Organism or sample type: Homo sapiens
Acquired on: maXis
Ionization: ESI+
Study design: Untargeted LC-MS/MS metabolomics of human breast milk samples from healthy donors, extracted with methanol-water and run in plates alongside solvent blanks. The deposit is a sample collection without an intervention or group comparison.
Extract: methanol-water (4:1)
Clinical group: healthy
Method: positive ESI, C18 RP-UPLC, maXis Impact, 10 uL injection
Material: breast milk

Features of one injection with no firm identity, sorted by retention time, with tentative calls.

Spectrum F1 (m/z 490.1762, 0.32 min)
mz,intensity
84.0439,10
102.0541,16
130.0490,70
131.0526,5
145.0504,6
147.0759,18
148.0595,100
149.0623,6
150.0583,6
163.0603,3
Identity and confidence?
Probably not a sample metabolite as such: magnesium adduct ion, MgC17H30N4O11+. (p = 0.56)

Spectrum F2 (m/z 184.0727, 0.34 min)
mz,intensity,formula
80.9708,7,
86.0953,7,
91.0528,14,
98.9838,100,H4O4P+
104.1077,8,C5H14NO+
116.9921,16,
125.0008,54,C2H6O4P+
144.0228,6,
165.0604,6,
184.0716,10,precursor
Annotation?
The ion is C5H15NO4P+. A better scan would help confirm this. (p = 0.97)

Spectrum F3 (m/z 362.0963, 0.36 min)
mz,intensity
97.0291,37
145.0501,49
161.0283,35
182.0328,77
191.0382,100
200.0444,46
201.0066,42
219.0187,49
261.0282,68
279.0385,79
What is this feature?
Mass differences fit C6H10O5 to 200.0444, C6H12O6 to 182.0328. By mass alone: 97.0291 C5H5O2+.

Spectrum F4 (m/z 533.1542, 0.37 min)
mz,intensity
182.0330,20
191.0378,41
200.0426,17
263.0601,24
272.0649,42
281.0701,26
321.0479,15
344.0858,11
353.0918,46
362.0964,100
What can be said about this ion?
Mass differences fit C6H12O6 to 353.0918. Formula candidates: C20H29N4O11S+ (100% of fragment height).

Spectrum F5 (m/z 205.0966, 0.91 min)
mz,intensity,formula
91.0523,15,
115.0552,35,C9H7+
118.0652,83,C8H8N+ (piece *c1c[nH]c2ccccc12)
132.0809,33,C9H10N+ (piece *Cc1c[nH]c2ccccc12)
142.0643,46,C10H8N+
143.0731,100,C10H9N+•
144.0795,44,
145.0828,17,
146.0598,76,C9H8NO+
170.0583,27,
What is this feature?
[M+H]+ of C11H12N2O2, probably Tryptophan, NC(Cc1c[nH]c2ccccc12)C(=O)O. Class: Indoles and derivatives. (p = 0.70).
Ranked candidates for C11H12N2O2 [M+H]+: Tryptophan, NC(Cc1c[nH]c2ccccc12)C(=O)O: 0.70; something else: 0.30

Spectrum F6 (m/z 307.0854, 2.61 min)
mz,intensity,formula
120.0436,49,C7H6NO+
123.0777,25,
124.0867,50,C6H10N3+
184.0056,71,C7H6NO3S+
186.0335,33,C6H8N3O2S+
204.0445,64,C6H10N3O3S+
213.1120,33,
241.1073,91,C13H13N4O+
242.1106,27,
307.0864,100,precursor
What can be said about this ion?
[M+H]+ of C13H14N4O3S; best candidate, uncertain: Cc1cc(C)nc(NS(=O)(=O)c2ccc(NC=O)cc2)n1. (p = 0.70).
Ranked candidates for C13H14N4O3S [M+H]+: Cc1cc(C)nc(NS(=O)(=O)c2ccc(NC=O)cc2)n1: 0.70; something else: 0.30

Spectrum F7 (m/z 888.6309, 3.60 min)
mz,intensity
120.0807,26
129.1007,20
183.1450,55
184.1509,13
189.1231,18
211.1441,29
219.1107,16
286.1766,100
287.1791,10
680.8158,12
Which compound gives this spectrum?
By mass alone: 120.0807 C8H10N+. Possible markers: 120.0807 (phenylalanine immonium).

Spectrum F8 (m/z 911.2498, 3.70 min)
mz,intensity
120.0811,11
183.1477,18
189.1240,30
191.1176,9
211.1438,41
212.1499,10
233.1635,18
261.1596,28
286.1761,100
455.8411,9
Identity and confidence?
By mass alone: 120.0811 C8H10N+.

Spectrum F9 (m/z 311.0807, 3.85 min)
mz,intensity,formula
92.0490,8,C6H6N+ (piece *c1ccc(N)cc1)
108.0443,37,C6H6NO+
154.0609,12,C6H8N3O2+ (piece *Nc1cc(OC)nc(OC)n1)
156.0112,24,C6H6NO2S+ (piece *S(=O)(=O)c1ccc(N)cc1)
156.0763,100,C6H10N3O2+ (piece *Nc1cc(OC)nc(OC)n1)
157.0797,9,
173.0579,14,C9H7N3O+•
218.0233,10,C6H8N3O4S+ (piece *S(=O)(=O)Nc1cc(OC)nc(OC)n1)
245.1037,14,C12H13N4O2+
311.0799,14,precursor
Annotation?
[M+H]+ of C12H14N4O4S, probably Sulfadimethoxine, COc1cc(NS(=O)(=O)c2ccc(N)cc2)nc(OC)n1. (p = 0.79).
Ranked candidates for C12H14N4O4S [M+H]+: Sulfadimethoxine, COc1cc(NS(=O)(=O)c2ccc(N)cc2)nc(OC)n1: 0.79; sulphamoprine, COc1cc(OC)nc(NS(=O)(=O)c2ccc(N)cc2)n1: 0.09; Sulfadoxine, COc1ncnc(NS(=O)(=O)c2ccc(N)cc2)c1OC: 0.05; something else: 0.07

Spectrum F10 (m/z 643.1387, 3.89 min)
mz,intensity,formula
110.0673,7,
285.1471,6,
333.0637,100,
333.9076,8,
334.0590,7,
431.0034,9,
472.8446,7,
472.9099,7,
481.9940,7,C16H9N7NaO6S2+
550.9737,8,
Best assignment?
The ion is C24H28N8NaO8S2+. A better scan would help confirm this. (p = 0.92)

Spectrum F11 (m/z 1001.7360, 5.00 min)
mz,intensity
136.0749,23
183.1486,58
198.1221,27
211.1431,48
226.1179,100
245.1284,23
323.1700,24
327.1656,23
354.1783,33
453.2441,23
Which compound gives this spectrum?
Not annotated.

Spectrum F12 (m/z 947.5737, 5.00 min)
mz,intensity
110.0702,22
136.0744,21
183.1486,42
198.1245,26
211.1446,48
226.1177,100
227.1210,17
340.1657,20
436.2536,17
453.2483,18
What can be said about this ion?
Not annotated.

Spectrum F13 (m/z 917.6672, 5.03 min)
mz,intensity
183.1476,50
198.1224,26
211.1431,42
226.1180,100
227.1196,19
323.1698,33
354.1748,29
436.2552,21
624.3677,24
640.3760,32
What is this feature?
No confident match or formula.

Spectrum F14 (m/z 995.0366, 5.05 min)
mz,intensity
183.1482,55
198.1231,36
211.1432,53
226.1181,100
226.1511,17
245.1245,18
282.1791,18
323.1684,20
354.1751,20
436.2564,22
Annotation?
Not annotated.

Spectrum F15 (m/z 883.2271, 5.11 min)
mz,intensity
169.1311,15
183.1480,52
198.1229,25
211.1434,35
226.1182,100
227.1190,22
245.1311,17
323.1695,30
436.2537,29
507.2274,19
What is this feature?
No annotation.

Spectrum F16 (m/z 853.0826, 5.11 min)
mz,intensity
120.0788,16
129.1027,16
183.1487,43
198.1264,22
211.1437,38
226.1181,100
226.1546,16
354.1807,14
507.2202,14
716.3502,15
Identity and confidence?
By mass alone: 129.1027 C6H13N2O+.

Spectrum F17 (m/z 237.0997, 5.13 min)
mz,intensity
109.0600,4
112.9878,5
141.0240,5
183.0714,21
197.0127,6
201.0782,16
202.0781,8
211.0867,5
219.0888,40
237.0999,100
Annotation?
Mass differences fit H2O to 219.0888, 2 H2O to 201.0782.

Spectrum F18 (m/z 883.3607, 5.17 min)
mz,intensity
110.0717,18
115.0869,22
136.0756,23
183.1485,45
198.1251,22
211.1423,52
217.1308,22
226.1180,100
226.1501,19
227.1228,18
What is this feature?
By mass alone: 115.0869 C5H11N2O+.

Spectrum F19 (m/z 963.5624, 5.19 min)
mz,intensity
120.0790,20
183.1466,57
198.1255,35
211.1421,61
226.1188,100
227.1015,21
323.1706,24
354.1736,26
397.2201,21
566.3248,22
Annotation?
No annotation.

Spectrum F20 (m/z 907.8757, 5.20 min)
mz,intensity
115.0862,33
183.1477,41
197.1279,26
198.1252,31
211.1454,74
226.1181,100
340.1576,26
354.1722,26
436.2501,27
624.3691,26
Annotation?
By mass alone: 115.0862 C5H11N2O+.

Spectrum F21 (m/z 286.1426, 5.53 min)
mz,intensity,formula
115.0540,32,C9H7+
116.0578,6,
135.0444,25,C8H7O2+
143.0490,15,C10H7O+
151.0969,10,
159.0406,5,
171.0435,41,C11H7O2+
173.0628,7,
201.0544,100,C12H9O3+
202.0589,16,
Identity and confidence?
The ion is C17H20NO3+. A better scan would help confirm this. (p = 0.97)

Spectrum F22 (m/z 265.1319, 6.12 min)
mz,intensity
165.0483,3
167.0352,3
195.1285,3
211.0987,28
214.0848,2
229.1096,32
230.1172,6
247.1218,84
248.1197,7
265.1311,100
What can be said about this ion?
Mass differences fit H2O to 247.1218. Formula candidates: C10H22N2O4P+ (51% of fragment height).

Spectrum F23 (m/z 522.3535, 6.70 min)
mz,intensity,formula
86.0969,4,
104.1045,14,
107.0882,4,
124.9978,5,
184.0741,100,C5H15NO4P+
185.0753,8,
200.0396,5,
339.2840,5,
351.1906,5,
522.3530,20,precursor
Best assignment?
The ion is C26H53NO7P+. Class: Glycerophospholipids. A better scan would help confirm this. (p = 0.97)

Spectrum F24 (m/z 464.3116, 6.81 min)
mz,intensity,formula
80.9738,7,H2O3P+
98.9816,10,
292.2988,100,C20H38N+
293.3004,14,
301.1674,6,
310.3079,14,
327.2867,5,
331.1030,6,
400.1018,5,
441.1691,5,
What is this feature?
A weak lead: LPE O-18:2, C23H46NO6P, [M+H]+. A better scan would help confirm this. (p = 0.57)

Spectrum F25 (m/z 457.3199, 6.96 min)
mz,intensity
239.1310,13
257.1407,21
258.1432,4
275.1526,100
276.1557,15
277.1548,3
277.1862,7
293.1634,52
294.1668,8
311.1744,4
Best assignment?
Formula candidates: C24H46N2O4P+ (68% of fragment height).

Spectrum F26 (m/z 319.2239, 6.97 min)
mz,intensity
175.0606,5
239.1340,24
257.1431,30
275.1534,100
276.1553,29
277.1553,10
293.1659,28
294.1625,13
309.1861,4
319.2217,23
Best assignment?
The ion is C18H32NaO3+. Another ion of the same compound would help confirm this. Much of the strong signal is not assigned to this ion.

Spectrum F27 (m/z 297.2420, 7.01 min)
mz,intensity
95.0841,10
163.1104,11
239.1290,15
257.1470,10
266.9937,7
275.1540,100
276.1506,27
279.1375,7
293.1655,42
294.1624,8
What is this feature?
Ion formula probably C18H33O3+. A better scan would help confirm this. Much of the strong signal is not assigned to this ion.

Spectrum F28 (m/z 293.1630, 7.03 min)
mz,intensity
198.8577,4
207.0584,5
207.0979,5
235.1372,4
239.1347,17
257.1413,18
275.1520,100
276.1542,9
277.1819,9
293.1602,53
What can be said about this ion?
Mass differences fit H2O to 275.1520, 2 H2O to 257.1413.

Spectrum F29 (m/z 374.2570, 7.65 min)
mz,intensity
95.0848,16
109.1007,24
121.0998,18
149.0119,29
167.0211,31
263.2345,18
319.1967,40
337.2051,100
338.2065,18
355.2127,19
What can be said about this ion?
By mass alone: 109.1007 C8H13+, 95.0848 C7H11+.

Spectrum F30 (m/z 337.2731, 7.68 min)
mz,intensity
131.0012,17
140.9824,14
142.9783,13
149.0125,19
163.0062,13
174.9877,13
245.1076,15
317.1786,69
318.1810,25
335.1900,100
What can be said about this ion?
Ion formula probably C21H37O3+. Much of the strong signal is not assigned to this ion.
